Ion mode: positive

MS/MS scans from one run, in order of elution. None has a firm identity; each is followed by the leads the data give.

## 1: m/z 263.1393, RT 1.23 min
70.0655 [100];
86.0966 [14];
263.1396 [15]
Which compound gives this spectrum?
Likely Prolylyphenylalanine, O=C(O)C(Cc1ccccc1)NC(=O)C1CCCN1 or a close isomer (C14H18N2O3, [M+H]+).
Peaks:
263.1396 C14H19N2O3+ (precursor)
86.0966 C5H12N+ (C9H7NO3 lost)
70.0655 C4H8N+ (C10H11NO3 lost)
Structure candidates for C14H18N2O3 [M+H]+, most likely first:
Prolylyphenylalanine, O=C(O)C(Cc1ccccc1)NC(=O)C1CCCN1 0.77
not listed 0.23

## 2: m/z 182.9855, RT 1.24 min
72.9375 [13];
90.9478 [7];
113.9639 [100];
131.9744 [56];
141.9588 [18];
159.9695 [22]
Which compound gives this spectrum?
Likely inorganic or metal-containing ion.

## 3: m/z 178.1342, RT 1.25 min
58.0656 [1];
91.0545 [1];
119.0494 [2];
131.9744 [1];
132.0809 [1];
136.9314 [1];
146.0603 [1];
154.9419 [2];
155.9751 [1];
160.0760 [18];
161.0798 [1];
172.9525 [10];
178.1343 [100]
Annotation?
Best ion formula, uncertain: C10H16N3+. May be an in-source fragment.

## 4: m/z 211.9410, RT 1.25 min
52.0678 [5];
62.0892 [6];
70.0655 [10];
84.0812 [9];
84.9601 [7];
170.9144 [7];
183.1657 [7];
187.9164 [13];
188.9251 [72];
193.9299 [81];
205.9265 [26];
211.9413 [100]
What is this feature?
Likely inorganic or metal-containing ion.

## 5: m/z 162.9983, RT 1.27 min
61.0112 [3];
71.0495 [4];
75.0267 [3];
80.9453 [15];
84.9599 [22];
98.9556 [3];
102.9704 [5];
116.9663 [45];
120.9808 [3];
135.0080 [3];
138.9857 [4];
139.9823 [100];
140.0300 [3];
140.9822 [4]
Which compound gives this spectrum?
Likely inorganic or metal-containing ion. This scan alone may not settle the call.

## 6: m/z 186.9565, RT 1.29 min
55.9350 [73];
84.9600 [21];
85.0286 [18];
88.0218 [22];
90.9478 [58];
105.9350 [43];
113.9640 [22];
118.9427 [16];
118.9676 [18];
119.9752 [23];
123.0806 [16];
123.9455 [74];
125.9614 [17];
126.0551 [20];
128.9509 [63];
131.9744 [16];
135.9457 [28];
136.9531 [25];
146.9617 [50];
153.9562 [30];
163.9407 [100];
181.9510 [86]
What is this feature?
Likely inorganic or metal-containing ion.

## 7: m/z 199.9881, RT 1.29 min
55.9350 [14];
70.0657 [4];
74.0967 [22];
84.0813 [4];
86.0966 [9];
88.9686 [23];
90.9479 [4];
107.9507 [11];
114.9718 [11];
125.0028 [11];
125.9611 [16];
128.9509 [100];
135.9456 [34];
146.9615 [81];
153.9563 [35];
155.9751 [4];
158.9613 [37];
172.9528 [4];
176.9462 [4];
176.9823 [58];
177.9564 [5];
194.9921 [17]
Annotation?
Likely inorganic or metal-containing ion.

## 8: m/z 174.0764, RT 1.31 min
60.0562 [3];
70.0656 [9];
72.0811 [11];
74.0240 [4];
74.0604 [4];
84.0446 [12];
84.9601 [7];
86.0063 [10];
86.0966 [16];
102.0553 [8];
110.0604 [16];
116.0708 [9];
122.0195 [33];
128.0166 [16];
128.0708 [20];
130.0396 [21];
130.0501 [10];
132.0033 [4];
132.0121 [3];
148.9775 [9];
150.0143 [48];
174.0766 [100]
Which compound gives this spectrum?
Best ion formula, uncertain: C7H12NO4+. This spectrum alone may not be enough to confirm it.

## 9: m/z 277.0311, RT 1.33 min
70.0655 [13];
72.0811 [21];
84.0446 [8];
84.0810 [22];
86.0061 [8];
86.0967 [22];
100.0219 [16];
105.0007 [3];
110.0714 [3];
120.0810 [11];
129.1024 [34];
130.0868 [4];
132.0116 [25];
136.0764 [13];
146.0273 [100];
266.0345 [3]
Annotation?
Ion C9H13N2O4S2+, likely [M+H]+ of C9H12N2O4S2; structure open.
Peaks:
146.0273 C5H8NO2S+ (C4H5NO2S lost)
136.0764 C8H10NO+ (CH3NO3S2 lost)
132.0116 C4H6NO2S+ (C5H7NO2S lost)
129.1024 C6H13N2O+ (C3O3S2 lost)
120.0810 C8H10N+ (CH3NO4S2 lost)
100.0219 C4H6NS+ (C5H7NO4S lost)
86.0061 C3H4NS+ (C6H9NO4S lost)
84.0810 C5H10N+ (C4H3NO4S2 lost)
84.0446 C4H6NO+ (C5H7NO3S2 lost)
72.0811 C4H10N+
70.0655 C4H8N+
Structure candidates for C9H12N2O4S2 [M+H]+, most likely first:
O=C(O)C1CSC(CC2NC(C(=O)O)CS2)=N1 (in silico) 0.07
O=C(O)C1CSC(N2CCC(=S)C2C(=O)O)N1 0.03
not listed 0.90

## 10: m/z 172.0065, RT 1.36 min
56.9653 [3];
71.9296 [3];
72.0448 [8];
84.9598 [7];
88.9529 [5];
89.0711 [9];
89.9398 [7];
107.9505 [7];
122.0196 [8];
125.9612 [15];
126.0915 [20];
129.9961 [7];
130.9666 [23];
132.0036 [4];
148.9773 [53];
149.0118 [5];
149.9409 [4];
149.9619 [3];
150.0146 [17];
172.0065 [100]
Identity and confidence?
Likely inorganic or metal-containing ion. This scan alone may not settle the call.

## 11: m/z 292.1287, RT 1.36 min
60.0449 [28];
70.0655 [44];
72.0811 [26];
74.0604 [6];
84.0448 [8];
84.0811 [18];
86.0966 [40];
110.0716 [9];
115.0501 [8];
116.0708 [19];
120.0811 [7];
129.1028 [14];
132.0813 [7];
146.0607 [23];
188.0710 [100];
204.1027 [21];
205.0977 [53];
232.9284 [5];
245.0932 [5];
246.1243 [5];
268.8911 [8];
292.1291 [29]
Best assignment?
Likely NC(CO)C(=O)NC(Cc1c[nH]c2ccccc12)C(=O)O or a close isomer (C14H17N3O4, [M+H]+). Likely class: Carboxylic acids and derivatives.
Peaks:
292.1291 C14H18N3O4+ (precursor)
246.1243 C13H16N3O2+ (CH2O2 lost)
245.0932 C13H13N2O3+ (CH5NO lost)
205.0977 C11H13N2O2+ (C3H5NO2 lost)
204.1027 C12H14NO2+ (C2H4N2O2 lost)
188.0710 C11H10NO2+ (C3H8N2O2 lost)
146.0607 C9H8NO+ (C5H10N2O3 lost)
132.0813 C9H10N+ (C5H8N2O4 lost)
129.1028 C6H13N2O+ (C8H5NO3 lost)
120.0811 C8H10N+ (C6H8N2O4 lost)
116.0708 C5H10NO2+ (C9H8N2O2 lost)
115.0501 C4H7N2O2+ (C10H11NO2 lost)
110.0716 C5H8N3+ (C9H10O4 lost)
86.0966 C5H12N+
84.0811 C5H10N+
84.0448 C4H6NO+
74.0604 C3H8NO+
72.0811 C4H10N+
70.0655 C4H8N+
60.0449 C2H6NO+
Structure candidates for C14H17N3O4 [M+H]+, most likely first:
NC(CO)C(=O)NC(Cc1c[nH]c2ccccc12)C(=O)O 0.71
not listed 0.29

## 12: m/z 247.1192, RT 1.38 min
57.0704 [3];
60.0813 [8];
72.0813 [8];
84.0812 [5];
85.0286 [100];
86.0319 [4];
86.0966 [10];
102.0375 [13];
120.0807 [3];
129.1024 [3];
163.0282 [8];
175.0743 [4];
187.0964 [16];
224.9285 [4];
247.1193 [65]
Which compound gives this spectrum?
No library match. Candidate ion formulas, none certain: C12H15N4O2+ (63% of fragment height). Fragments with one fitting formula: 86.0966 C5H12N+, 85.0286 C4H5O2+, 72.0813 C4H10N+, 60.0813 C3H10N+.

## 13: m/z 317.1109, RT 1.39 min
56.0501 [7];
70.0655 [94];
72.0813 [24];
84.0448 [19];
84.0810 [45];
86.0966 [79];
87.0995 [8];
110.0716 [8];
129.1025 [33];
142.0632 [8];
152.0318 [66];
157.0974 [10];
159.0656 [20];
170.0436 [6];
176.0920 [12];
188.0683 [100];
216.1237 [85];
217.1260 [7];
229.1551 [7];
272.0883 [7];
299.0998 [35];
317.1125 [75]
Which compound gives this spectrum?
[M+Na]+ of C14H18N2O5; best candidate, uncertain: Glutamylphenylalanine, NC(CCC(=O)NC(Cc1ccccc1)C(=O)O)C(=O)O. Likely class: Carboxylic acids and derivatives.
Peaks:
317.1125 C14H18N2NaO5+ (precursor)
299.0998 C14H16N2NaO4+ (H2O lost)
272.0883 C13H15NNaO4+ (CH3NO lost)
188.0683 C9H11NNaO2+ (C5H7NO3 lost)
176.0920 C7H14NO4+ (C7H4NNaO lost)
159.0656 C7H11O4+ (C7H7N2NaO lost)
157.0974 C7H13N2O2+ (C7H5NaO3 lost)
152.0318 C5H7NNaO3+ (C9H11NO2 lost)
142.0632 C8H9NNa+ (C6H9NO5 lost)
129.1025 C6H13N2O+ (C8H5NaO4 lost)
86.0966 C5H12N+
84.0810 C5H10N+
84.0448 C4H6NO+
72.0813 C4H10N+
70.0655 C4H8N+
56.0501 C3H6N+
Structure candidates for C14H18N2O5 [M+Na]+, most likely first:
Glutamylphenylalanine, NC(CCC(=O)NC(Cc1ccccc1)C(=O)O)C(=O)O 0.65
not listed 0.35

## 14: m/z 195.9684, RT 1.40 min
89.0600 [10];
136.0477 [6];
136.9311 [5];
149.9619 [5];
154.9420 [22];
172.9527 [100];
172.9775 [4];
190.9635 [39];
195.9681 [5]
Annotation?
Likely inorganic or metal-containing ion.

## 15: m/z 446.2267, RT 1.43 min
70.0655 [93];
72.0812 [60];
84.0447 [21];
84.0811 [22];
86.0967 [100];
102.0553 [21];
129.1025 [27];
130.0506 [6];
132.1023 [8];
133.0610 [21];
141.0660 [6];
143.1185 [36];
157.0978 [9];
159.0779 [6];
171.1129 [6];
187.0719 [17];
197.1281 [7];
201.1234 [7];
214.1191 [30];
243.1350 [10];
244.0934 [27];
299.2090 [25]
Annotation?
Ion C18H32N5O8+, likely [M+H]+ of C18H31N5O8; structure open. This scan alone may not settle the call.
Peaks:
299.2090 C14H27N4O3+ (C4H5NO5 lost)
244.0934 C9H14N3O5+
243.1350 C11H19N2O4+
214.1191 C9H16N3O3+
201.1234 C9H17N2O3+
197.1281 C10H17N2O2+
187.0719 C7H11N2O4+
171.1129 C8H15N2O2+
157.0978 C7H13N2O2+
143.1185 C7H15N2O+
141.0660 C6H9N2O2+
133.0610 C4H9N2O3+
132.1023 C6H14NO2+
130.0506 C5H8NO3+
129.1025 C6H13N2O+
102.0553 C4H8NO2+
86.0967 C5H12N+
84.0811 C5H10N+
84.0447 C4H6NO+
72.0812 C4H10N+
70.0655 C4H8N+
Structure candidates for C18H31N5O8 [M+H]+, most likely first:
CC(C)CC(NC(=O)C(C)NC(=O)C(CCC(N)=O)NC(=O)C(N)CC(=O)O)C(=O)O (in silico) 0.08
CCC(C)C(NC(=O)C(C)NC(=O)C(CCC(N)=O)NC(=O)C(N)CC(=O)O)C(=O)O (in silico) 0.03
not listed 0.89
